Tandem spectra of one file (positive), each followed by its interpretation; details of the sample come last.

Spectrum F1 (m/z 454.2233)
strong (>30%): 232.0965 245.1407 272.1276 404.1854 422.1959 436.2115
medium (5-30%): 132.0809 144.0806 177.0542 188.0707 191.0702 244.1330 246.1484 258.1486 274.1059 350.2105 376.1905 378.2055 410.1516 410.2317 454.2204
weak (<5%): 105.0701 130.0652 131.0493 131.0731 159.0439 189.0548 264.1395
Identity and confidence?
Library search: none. No formula scored well. Low-mass fragments fit 144.0806 C10H10N+, 132.0809 C9H10N+. RT 3.5 min.

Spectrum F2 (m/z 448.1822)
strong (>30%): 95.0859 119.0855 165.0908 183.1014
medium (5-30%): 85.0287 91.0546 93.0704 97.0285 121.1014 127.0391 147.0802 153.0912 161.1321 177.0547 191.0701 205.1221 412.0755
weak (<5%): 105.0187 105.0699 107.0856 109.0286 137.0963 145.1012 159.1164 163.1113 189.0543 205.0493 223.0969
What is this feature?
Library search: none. No formula scored well. Low-mass fragments fit 121.1014 C9H13+, 119.0855 C9H11+, 95.0859 C7H11+. RT 3.5 min.

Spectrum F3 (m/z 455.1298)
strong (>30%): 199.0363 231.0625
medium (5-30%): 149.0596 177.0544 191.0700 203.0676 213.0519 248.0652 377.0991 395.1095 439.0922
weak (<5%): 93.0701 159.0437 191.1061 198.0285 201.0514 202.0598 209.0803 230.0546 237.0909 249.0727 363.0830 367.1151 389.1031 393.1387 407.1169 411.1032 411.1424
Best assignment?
Tentative composition C22H24NaO9+. RT 3.6 min.

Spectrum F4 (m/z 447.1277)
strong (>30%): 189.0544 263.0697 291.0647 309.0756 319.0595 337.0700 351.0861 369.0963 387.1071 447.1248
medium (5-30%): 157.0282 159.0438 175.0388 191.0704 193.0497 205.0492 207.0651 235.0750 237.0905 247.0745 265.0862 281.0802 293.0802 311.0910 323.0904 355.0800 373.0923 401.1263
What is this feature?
Tentative composition C22H23O10+. RT 3.6 min.
Chance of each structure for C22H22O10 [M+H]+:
- CC(=O)OC1OC(C2c3cccc(O)c3C(=O)c3c(O)cc(CO)cc32)C(O)C(O)C1O (0.13)
- none of these (0.87)

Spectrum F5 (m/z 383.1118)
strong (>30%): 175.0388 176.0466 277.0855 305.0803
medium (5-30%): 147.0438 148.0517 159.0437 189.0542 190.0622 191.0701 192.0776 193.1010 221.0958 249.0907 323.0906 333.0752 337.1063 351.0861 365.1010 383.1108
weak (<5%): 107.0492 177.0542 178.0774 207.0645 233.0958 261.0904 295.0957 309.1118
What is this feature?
Likely formula C21H18O7 ([M+H]+, ion C21H19O7+). RT 3.6 min.

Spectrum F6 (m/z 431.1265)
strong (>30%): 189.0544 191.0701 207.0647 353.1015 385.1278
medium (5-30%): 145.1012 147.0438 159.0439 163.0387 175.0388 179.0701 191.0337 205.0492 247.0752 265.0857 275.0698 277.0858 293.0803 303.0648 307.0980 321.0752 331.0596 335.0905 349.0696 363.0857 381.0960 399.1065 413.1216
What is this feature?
Probably not a sample metabolite as such: calcium adduct ion, CaC17H29NO7S+. RT 3.6 min.

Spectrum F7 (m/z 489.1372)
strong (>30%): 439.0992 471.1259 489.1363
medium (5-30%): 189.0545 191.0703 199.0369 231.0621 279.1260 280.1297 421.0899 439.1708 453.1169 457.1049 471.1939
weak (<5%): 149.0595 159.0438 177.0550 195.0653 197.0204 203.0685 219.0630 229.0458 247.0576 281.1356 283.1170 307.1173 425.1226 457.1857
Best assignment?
Tentative composition C22H26NaO11+. Another ion of the same compound would help confirm this. RT 3.6 min.

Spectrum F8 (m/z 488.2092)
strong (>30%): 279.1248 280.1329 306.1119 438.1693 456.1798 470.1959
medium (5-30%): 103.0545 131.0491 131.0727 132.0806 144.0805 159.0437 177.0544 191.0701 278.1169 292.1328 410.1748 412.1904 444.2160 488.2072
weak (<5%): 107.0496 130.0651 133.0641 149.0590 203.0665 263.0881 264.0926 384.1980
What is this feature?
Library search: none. No formula scored well. Low-mass fragments fit 144.0805 C10H10N+, 132.0806 C9H10N+, 103.0545 C8H7+. RT 3.7 min.

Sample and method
Organism: Stachytarpheta cayennensis
Acquired on: Q Exactive
Preparation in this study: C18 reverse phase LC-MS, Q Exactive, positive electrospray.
Material: plant
Extract: methanol-water (4:1)
Method: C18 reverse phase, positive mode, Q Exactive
Latitude and longitude as deposited: 21.59 N, 157.96 W
Study: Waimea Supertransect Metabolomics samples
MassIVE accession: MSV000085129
